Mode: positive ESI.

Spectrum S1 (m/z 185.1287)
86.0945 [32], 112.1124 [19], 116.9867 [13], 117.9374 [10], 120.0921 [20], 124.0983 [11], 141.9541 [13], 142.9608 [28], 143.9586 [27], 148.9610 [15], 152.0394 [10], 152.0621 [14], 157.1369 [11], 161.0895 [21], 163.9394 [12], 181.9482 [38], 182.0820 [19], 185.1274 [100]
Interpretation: Best ion formula, uncertain: C9H17N2O2+. Much of the strong signal is not assigned to this ion. RT = 674 s

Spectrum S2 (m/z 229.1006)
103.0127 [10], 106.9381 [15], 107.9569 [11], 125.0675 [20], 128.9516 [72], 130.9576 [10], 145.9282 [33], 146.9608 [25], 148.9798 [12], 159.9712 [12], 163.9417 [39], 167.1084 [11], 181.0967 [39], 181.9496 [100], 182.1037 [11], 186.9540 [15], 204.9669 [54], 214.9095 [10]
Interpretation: Best ion formula, uncertain: C10H17N2O2S+. This spectrum alone may not be enough to confirm it. Much of the strong signal is not assigned to this ion. RT = 634 s

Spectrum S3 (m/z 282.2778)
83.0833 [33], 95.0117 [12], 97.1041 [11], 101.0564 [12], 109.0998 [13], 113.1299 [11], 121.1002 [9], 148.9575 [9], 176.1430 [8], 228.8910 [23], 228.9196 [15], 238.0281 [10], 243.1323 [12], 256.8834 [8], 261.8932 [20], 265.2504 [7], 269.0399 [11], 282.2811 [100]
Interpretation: Losses from the precursor: NH3 to 265.2504. RT = 445 s

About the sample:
Organism: Citrobacter freundii
Instrument: maXis 4G
Extract: solid-phase extraction, methanol eluate
Material: culture supernatant
Medium: tryptic soy broth
Data set: AMG Bloom Attack
Repository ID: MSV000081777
